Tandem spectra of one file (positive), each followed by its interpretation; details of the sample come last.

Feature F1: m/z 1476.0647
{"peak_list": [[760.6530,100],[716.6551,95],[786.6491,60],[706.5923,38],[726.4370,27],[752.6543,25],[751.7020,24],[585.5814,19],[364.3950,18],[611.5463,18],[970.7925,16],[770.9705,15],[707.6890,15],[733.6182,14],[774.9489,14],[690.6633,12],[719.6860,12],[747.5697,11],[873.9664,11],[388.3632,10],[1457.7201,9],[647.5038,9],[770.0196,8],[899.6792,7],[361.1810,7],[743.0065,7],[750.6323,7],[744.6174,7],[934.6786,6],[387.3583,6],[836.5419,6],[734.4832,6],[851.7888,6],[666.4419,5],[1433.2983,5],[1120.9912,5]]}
Best ion formula, uncertain: C84H153N2O14P2+. This ion alone may not settle the call. Some main peaks are unassigned, so the spectrum may be mixed. RT = 3379 s

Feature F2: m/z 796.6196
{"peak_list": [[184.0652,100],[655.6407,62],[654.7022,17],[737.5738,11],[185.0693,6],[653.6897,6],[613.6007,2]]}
Best ion formula, uncertain: C46H87NO7P+. A better scan would help confirm this. RT = 3420 s

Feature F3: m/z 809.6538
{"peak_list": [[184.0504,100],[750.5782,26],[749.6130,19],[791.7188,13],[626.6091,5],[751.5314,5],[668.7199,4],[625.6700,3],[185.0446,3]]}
Tentatively the lipid SM 42:4;O2 (C47H89N2O6P, [M+H]+). A better scan would help confirm this. RT = 3457 s.
Annotated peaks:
  m/z 184.0504 C12H8O2+•
  m/z 750.5782 C44H81NO6P+

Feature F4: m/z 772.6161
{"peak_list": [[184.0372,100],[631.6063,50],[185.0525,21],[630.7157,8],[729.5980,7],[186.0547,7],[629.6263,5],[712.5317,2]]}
Best ion formula, uncertain: C44H87NO7P+. RT = 3464 s.
Annotated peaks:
  m/z 184.0372 C4H11NO5P+

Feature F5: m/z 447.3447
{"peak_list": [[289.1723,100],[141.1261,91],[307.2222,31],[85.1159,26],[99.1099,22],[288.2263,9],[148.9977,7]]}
Best ion formula, uncertain: C28H47O4+. Some main peaks are unassigned, so the spectrum may be mixed. RT = 3493 s

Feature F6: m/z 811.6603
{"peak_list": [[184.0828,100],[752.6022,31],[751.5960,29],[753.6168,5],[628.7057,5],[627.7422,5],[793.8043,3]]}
Tentatively the lipid SM 42:3;O2 (C47H91N2O6P, [M+H]+). RT = 3520 s.
Annotated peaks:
  m/z 184.0828 C8H12N2O3+•
  m/z 751.5960 C45H84O6P+
  m/z 752.6022 C45H85O6P+•
  m/z 753.6168 C45H86O6P+

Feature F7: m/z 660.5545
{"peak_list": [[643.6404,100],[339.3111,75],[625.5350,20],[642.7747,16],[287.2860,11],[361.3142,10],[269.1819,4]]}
Best ion formula, uncertain: C41H74NO5+. A better scan would help confirm this. Some main peaks are unassigned, so the spectrum may be mixed. RT = 3625 s

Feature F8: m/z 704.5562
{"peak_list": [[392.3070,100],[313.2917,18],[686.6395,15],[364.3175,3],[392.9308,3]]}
Composition C39H79NO7P+; not identified further. A better scan would help confirm this. RT = 3640 s

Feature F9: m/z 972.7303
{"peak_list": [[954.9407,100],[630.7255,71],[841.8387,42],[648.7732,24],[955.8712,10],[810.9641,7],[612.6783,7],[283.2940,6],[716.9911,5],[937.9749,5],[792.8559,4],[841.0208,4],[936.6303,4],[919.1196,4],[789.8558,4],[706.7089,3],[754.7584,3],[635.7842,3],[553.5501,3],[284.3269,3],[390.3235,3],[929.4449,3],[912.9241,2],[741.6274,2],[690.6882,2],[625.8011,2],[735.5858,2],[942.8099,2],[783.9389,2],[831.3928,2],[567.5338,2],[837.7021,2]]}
Best ion formula, uncertain: C54H102NO13+. A better scan would help confirm this. Some main peaks are unassigned, so the spectrum may be mixed. RT = 3646 s

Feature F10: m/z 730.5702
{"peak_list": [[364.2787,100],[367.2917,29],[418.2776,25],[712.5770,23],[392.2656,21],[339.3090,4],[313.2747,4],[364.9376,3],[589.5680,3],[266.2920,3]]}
Composition C41H81NO7P+; not identified further. A better scan would help confirm this. RT = 3648 s

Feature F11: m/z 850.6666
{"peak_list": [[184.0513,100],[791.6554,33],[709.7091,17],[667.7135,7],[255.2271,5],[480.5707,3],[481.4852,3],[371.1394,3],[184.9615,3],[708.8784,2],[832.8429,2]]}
Best ion formula, uncertain: C50H93NO7P+. A better scan would help confirm this. RT = 3649 s.
Annotated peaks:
  m/z 709.7091 C49H91NO+•
  m/z 791.6554 C48H90NO5P+•

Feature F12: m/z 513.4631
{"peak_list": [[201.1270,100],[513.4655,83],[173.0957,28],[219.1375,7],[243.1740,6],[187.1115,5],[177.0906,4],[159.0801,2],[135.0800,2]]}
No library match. Formula candidates: C35H61O2+ (100% of fragment height). The first would be C35H60O2 as [M+H]+. If C35H61O2+: fragments: 243.1740 C17H23O+, 219.1375 C14H19O2+, 201.1270 C14H17O+, 187.1115 C13H15O+, 173.0957 C12H13O+. RT = 3658 s

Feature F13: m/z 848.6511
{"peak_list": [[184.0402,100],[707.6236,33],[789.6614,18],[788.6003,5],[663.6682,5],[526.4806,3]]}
Best ion formula, uncertain: C50H91NO7P+. A better scan would help confirm this. RT = 3666 s

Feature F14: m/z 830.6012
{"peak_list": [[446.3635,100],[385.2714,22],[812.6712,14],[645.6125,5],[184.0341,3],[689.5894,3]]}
Best ion formula, uncertain: C49H85NO7P+. RT = 3683 s.
Annotated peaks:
  m/z 446.3635 C28H48NO3+
  m/z 645.6125 C43H81O3+

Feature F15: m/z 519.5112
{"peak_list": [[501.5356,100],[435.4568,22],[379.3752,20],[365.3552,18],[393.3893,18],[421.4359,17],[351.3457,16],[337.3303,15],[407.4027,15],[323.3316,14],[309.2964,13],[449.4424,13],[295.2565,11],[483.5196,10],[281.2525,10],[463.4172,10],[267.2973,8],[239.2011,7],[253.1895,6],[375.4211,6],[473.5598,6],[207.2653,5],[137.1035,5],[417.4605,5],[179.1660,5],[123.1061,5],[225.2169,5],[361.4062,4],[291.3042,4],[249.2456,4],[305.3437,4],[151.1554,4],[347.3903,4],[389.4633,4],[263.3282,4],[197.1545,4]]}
Best ion formula, uncertain: C35H67O2+. A better scan would help confirm this. Some main peaks are unassigned, so the spectrum may be mixed. RT = 3696 s

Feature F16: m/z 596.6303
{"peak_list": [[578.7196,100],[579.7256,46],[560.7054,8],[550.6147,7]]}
Best ion formula, uncertain: C39H82NO2+. A better scan would help confirm this. RT = 3699 s

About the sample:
Species: Homo sapiens
Acquired on: LTQ Orbitrap Velos
Sample metadata: treatment: icMERS-CoV infection; material: primary human microvascular endothelial cells; extract: MPLEx chloroform phase (lipids); time: 12 h; method: lipidomics, positive mode, HSS T3 column, LTQ Orbitrap Velos
Study: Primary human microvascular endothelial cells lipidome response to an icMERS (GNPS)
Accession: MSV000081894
